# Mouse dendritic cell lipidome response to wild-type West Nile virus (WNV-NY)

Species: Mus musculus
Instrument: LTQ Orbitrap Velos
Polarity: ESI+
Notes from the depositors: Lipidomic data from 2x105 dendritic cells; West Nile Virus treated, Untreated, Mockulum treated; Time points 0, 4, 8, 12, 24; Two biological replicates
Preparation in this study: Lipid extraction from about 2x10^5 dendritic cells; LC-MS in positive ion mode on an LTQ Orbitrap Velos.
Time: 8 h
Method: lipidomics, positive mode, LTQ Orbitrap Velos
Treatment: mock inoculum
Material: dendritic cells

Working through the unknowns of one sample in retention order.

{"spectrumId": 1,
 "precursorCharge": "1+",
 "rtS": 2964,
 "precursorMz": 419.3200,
 "msms": [[149.0250, 100, "C8H5O3+"], [117.0114, 27], [118.0143, 21], [95.0866, 18, "C7H11+"], [109.1023, 13, "C8H13+"], [97.1018, 12, "C7H13+"], [123.1185, 11, "C9H15+"], [137.1328, 10, "C10H17+"], [161.1341, 10, "C12H17+"], [135.0934, 8], [165.0332, 8], [168.0446, 7], [108.9796, 6]]}
Call: Ion formula probably C26H43O4+.

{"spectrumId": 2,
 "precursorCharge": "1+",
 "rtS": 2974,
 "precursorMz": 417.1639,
 "msms": [[417.1632, 100, "C19H31O6P2+ (precursor)"], [117.0112, 53], [361.1003, 21, "C15H23O6P2+ (C4H8 lost)"], [165.0329, 17], [229.0050, 15], [147.0221, 15, "C5H8O3P+"], [147.1184, 11, "C11H15+"], [305.0370, 6, "C11H15O6P2+"], [210.9942, 4, "C5H9O5P2+"], [387.1523, 4, "C18H29O5P2+ (CH2O lost)"], [331.0898, 4, "C14H21O5P2+ (C5H10O lost)"], [223.0547, 3], [159.0222, 2, "C6H8O3P+"], [279.1176, 2], [215.0852, 2], [215.1452, 2], [189.1662, 2], [353.1918, 2]]}
Call: [M+H]+ of C19H30O6P2; a weak lead is CC(C)(C)c1ccc(OP2OCC3(COP(O)OC3)CO2)c(C(C)(C)C)c1 or something close to it.
Possible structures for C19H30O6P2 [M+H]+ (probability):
CC(C)(C)c1ccc(OP2OCC3(COP(O)OC3)CO2)c(C(C)(C)C)c1: 35%
CC(C)(C)c1cccc(C(C)(C)C)c1OP1OCC2(COP(O)OC2)CO1 (in silico): 3%
other: 62%

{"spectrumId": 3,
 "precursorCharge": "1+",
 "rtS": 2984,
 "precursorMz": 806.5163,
 "msms": [[806.5166, 100, "C48H69N3NaO6+ (precursor)"], [370.1779, 18], [588.3476, 14], [152.0084, 4, "C3H3N3NaO3+"], [241.1591, 3], [219.1767, 3, "C15H23O+"], [184.0754, 3]]}
Call: [M+Na]+ of C48H69N3O6; a weak lead is CC(C)Cc1cc(Cn2c(=O)n(Cc3cc(CC(C)C)c(O)c(C(C)(C)C)c3)c(=O)n(Cc3cc(CC(C)C)c(O)c(C(C)(C)C)c3)c2=O)cc(C(C)(C)C)c1O or something close to it.
Possible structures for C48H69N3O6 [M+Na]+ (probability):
Irganox 3114, CC(C)(C)c1cc(Cn2c(=O)n(Cc3cc(C(C)(C)C)c(O)c(C(C)(C)C)c3)c(=O)n(Cc3cc(C(C)(C)C)c(O)c(C(C)(C)C)c3)c2=O)cc(C(C)(C)C)c1O: 30%
CC(C)Cc1cc(Cn2c(=O)n(Cc3cc(CC(C)C)c(O)c(C(C)(C)C)c3)c(=O)n(Cc3cc(CC(C)C)c(O)c(C(C)(C)C)c3)c2=O)cc(C(C)(C)C)c1O: 3%
other: 67%

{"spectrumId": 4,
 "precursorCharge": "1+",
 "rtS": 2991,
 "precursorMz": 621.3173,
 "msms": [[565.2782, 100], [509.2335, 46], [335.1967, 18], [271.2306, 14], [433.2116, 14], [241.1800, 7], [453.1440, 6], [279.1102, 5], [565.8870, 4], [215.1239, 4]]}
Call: The ion is C33H51O7P2+. This scan alone may not settle the call.

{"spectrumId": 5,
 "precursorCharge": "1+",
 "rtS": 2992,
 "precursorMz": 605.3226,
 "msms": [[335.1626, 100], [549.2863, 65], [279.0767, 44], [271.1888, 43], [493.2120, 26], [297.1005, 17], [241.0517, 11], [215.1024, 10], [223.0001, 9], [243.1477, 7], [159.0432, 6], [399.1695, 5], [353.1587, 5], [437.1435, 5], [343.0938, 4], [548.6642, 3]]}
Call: The ion is C33H51O6P2+. This scan alone may not settle the call.

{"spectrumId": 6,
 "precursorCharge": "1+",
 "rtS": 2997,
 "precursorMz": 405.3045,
 "msms": [[149.0248, 100, "C8H5O3+"], [109.1024, 39, "C8H13+"], [95.0864, 31, "C7H11+"], [123.1169, 27, "C9H15+"], [97.1021, 23, "C7H13+"], [135.1180, 18, "C10H15+"], [387.3676, 17], [137.1321, 17], [111.1178, 16, "C8H15+"], [397.0435, 13], [260.9559, 13], [355.9939, 13], [336.7064, 12], [286.9012, 12], [390.6879, 11], [318.8245, 11]]}
Call: Ion formula probably C25H41O4+. This scan alone may not settle the call.

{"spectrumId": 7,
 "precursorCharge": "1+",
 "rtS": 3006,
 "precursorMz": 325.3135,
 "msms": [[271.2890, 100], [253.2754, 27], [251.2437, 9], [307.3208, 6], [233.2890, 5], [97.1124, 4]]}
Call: The ion is C21H41O2+. This scan alone may not settle the call. Some main peaks are unassigned, so the spectrum may be mixed.

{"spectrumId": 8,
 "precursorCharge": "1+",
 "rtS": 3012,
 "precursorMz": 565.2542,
 "msms": [[509.1899, 100, "C25H35O7P2+ (C4H8 lost)"], [565.2537, 71, "C29H43O7P2+ (precursor)"], [279.1172, 68], [223.0542, 63], [453.1279, 49, "C21H27O7P2+"], [271.2083, 45, "C19H27O+"], [215.1451, 35, "C15H19O+"], [335.1805, 24], [377.0950, 18, "C15H23O7P2+"], [159.0822, 13, "C11H11O+"], [282.2820, 10], [297.1283, 9], [310.3140, 9], [397.0645, 8, "C17H19O7P2+"], [241.0651, 8], [213.1659, 8, "C16H21+"], [243.1765, 6, "C17H23O+"], [327.3385, 5], [299.3090, 5], [193.0438, 4], [309.3295, 3], [281.2979, 3], [175.0171, 3]]}
Call: Ion formula probably C29H43O7P2+.

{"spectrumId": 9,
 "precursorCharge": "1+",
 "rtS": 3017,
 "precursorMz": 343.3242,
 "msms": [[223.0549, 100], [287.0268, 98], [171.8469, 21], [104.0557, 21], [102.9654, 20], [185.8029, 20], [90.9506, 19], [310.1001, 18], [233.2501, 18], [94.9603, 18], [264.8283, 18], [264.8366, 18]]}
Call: Ion formula probably C21H43O3+. This scan alone may not settle the call.

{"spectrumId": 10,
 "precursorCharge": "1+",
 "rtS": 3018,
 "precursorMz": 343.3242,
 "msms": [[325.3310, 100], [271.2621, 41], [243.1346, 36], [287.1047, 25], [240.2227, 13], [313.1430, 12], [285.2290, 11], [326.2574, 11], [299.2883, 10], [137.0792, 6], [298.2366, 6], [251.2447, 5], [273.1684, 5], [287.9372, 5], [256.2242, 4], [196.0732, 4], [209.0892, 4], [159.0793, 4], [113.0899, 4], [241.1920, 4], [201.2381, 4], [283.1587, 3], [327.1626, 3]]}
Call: Ion formula probably C21H43O3+. This scan alone may not settle the call. Some main peaks are unassigned, so the spectrum may be mixed.

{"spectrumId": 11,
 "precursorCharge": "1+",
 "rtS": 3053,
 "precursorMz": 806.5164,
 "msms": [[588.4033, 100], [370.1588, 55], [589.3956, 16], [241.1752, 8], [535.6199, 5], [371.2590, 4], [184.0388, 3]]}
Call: C48H69N3NaO6+; most likely C48H69N3O6 as [M+Na]+. No structure assigned. This scan alone may not settle the call.
Possible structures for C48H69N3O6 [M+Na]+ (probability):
Irganox 3114, CC(C)(C)c1cc(Cn2c(=O)n(Cc3cc(C(C)(C)C)c(O)c(C(C)(C)C)c3)c(=O)n(Cc3cc(C(C)(C)C)c(O)c(C(C)(C)C)c3)c2=O)cc(C(C)(C)C)c1O: 30%
other: 70%

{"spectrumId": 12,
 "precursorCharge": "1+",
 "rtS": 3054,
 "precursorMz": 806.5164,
 "msms": [[588.3649, 100, "C37H47N3NaO2+"], [370.1895, 54], [589.3838, 16], [241.1235, 8], [535.5739, 7], [371.2211, 4], [183.9743, 3]]}
Call: C48H69N3NaO6+; most likely C48H69N3O6 as [M+Na]+. No structure assigned. This scan alone may not settle the call.
Possible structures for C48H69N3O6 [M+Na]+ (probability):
Irganox 3114, CC(C)(C)c1cc(Cn2c(=O)n(Cc3cc(C(C)(C)C)c(O)c(C(C)(C)C)c3)c(=O)n(Cc3cc(C(C)(C)C)c(O)c(C(C)(C)C)c3)c2=O)cc(C(C)(C)C)c1O: 30%
other: 70%

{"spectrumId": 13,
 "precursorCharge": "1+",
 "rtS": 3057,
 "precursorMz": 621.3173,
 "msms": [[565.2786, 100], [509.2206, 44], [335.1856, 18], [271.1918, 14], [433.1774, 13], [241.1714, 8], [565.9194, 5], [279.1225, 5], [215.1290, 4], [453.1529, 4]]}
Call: The ion is C33H51O7P2+. This scan alone may not settle the call.

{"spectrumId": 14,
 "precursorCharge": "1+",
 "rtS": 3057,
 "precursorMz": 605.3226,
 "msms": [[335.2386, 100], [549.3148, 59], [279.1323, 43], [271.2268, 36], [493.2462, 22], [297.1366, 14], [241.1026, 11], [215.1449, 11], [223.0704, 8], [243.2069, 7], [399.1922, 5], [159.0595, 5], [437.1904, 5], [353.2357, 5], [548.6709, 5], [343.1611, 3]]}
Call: The ion is C33H51O6P2+. This scan alone may not settle the call.

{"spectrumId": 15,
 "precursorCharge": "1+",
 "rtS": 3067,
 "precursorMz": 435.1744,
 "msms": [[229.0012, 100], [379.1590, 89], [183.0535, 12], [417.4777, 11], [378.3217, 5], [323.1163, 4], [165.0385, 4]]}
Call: Ion formula probably C19H33O7P2+. This scan alone may not settle the call.

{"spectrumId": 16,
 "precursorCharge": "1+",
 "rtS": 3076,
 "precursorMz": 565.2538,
 "msms": [[509.1906, 100, "C25H35O7P2+ (C4H8 lost)"], [223.0543, 77, "C11H12O3P+"], [279.1175, 72], [453.1274, 61, "C21H27O7P2+"], [565.2546, 60, "C29H43O7P2+ (precursor)"], [271.2086, 49, "C19H27O+"], [215.1454, 43, "C15H19O+"], [377.0952, 23, "C15H23O7P2+"], [335.1807, 21], [159.0824, 16, "C11H11O+"], [282.2820, 12], [310.3140, 12], [397.0631, 10, "C17H19O7P2+"], [241.0647, 9, "C11H14O4P+"], [297.1284, 9], [213.1657, 8, "C16H21+"], [193.0435, 7], [243.1765, 6, "C17H23O+"], [175.0175, 6, "C6H8O4P+"], [299.3080, 5], [321.0320, 4, "C11H15O7P2+"], [231.0806, 4], [327.3391, 4]]}
Call: Ion formula probably C29H43O7P2+.
